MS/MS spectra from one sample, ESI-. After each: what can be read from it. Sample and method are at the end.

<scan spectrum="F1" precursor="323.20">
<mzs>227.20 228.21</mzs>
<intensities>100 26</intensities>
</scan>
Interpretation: Ion formula probably C20H28NaO2-. This ion alone may not settle the call. RT = 477 s

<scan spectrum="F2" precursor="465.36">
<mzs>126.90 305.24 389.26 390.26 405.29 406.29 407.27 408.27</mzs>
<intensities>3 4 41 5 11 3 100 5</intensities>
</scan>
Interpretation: Composition C28H49O5-; not identified further. This ion alone may not settle the call. RT = 569 s

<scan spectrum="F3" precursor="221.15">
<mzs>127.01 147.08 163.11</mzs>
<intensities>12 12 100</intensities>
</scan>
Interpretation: C14H21O2-; most likely C14H22O2 as [M-H]-. No structure assigned. This scan alone may not settle the call. Confidence 0.80. RT = 434 s

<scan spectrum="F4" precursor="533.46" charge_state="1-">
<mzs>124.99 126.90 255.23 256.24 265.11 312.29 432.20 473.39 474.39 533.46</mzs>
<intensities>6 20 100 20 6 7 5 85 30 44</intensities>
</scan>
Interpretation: Composition C32H62NaO4-; not identified further. This ion alone may not settle the call. RT = 536 s

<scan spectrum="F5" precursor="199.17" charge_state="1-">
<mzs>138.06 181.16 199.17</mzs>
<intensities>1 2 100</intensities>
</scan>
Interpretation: Tentatively Dodecanoic acid, CCCCCCCCCCCC(=O)O or a related isomer (C12H24O2, [M-H]-). This scan alone may not settle the call. Confidence 0.52. RT = 424 s.
Structure candidates for C12H24O2 [M-H]-, most likely first: 52% Dodecanoic acid, CCCCCCCCCCCC(=O)O; 48% none of these

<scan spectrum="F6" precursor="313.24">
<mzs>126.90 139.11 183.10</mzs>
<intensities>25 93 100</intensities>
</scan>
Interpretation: Composition C18H33O4-; not identified further. This scan alone may not settle the call. RT = 459 s

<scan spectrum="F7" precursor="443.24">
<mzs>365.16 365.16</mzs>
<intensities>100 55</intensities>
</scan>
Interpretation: Composition C26H35O6-; not identified further. This scan alone may not settle the call. RT = 525 s

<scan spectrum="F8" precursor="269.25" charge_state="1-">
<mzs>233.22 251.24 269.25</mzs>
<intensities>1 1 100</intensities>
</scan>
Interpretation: Ion formula probably C17H33O2-. This scan alone may not settle the call. RT = 565 s

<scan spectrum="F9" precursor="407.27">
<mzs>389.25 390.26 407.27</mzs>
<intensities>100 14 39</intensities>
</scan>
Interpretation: Ion formula probably C20H39O8-. This scan alone may not settle the call. Confidence 0.79. RT = 547 s

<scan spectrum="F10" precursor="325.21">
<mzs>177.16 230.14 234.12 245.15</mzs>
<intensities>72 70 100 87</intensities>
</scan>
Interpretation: Composition C20H30NaO2-; not identified further. This ion alone may not settle the call. RT = 505 s

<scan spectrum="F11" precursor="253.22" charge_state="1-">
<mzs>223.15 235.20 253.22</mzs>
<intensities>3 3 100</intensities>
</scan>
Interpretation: Composition C16H29O2-; not identified further. This scan alone may not settle the call. RT = 500 s

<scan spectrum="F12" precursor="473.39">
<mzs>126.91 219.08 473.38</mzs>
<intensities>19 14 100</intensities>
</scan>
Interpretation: Ion formula probably C27H53O6-. This ion alone may not settle the call. RT = 534 s

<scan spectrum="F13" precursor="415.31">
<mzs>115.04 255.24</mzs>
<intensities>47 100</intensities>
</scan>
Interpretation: Composition C23H43O6-; not identified further. This scan alone may not settle the call. RT = 557 s

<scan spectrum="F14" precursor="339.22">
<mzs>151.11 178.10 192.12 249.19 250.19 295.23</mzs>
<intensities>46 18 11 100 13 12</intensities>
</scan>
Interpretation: Ion formula probably C19H31O5-. This scan alone may not settle the call. Confidence 0.69. RT = 473 s

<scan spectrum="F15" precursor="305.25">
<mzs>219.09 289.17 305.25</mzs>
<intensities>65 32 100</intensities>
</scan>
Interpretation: Ion formula probably C20H33O2-. This scan alone may not settle the call. The spectrum may be mixed. RT = 571 s

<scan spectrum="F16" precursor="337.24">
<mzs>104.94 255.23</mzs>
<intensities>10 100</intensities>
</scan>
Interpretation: Ion formula probably C20H33O4-. This ion alone may not settle the call. RT = 538 s

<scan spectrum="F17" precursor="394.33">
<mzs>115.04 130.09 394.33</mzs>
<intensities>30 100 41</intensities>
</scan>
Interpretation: Tentatively the lipid FA 18:1 amide of leucine (C24H45NO3, [M-H]-). This scan alone may not settle the call. Confidence 0.57. RT = 476 s

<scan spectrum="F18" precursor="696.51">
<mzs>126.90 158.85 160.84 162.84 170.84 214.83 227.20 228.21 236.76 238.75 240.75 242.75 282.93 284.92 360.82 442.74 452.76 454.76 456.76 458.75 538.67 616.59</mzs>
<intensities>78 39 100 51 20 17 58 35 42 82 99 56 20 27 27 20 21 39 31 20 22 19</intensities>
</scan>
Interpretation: Reads as inorganic or metal-containing ion. This scan alone may not settle the call. Confidence 0.78. RT = 477 s

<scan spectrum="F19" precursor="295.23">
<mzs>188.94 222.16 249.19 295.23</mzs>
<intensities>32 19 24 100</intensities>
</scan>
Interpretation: Composition C18H31O3-; not identified further. This scan alone may not settle the call. RT = 436 s

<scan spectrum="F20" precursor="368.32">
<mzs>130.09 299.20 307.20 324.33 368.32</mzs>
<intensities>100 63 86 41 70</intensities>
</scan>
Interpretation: Composition C22H42NO3-; not identified further. This scan alone may not settle the call. RT = 467 s

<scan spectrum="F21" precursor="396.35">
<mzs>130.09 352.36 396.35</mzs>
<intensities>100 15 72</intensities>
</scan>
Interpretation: Tentatively 4-methyl-2-(octadecanoylamino)pentanoic acid, CCCCCCCCCCCCCCCCCC(=O)NC(CC(C)C)C(=O)O or a related isomer (C24H47NO3, [M-H]-). This scan alone may not settle the call. Confidence 0.50. RT = 503 s.
Structure candidates for C24H47NO3 [M-H]-, most likely first: 18% 4-methyl-2-(octadecanoylamino)pentanoic acid, CCCCCCCCCCCCCCCCCC(=O)NC(CC(C)C)C(=O)O; 6% 3-methyl-2-(octadecanoylamino)pentanoic acid, CCCCCCCCCCCCCCCCCC(=O)NC(C(=O)O)C(C)CC; 4% 2-(octadecanoylamino)hexanoic acid, CCCCCCCCCCCCCCCCCC(=O)NC(CCCC)C(=O)O; 72% none of these

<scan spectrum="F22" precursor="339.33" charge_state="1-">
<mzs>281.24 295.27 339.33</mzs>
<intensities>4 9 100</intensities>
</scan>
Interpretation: C22H43O2-; most likely C22H44O2 as [M-H]-. No structure assigned. This scan alone may not settle the call. Confidence 0.78. RT = 577 s.
Structure candidates for C22H44O2 [M-H]-, most likely first: 39% behenic-acid, CCCCCCCCCCCCCCCCCCCCCC(=O)O; 61% none of these

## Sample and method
Species: Asparagopsis taxiformis
Instrument: Bruker timsTOF
Material: gametophyte thalli
Sampling year: 2022
Time: Summer
Sample: site: Shikmona
Title: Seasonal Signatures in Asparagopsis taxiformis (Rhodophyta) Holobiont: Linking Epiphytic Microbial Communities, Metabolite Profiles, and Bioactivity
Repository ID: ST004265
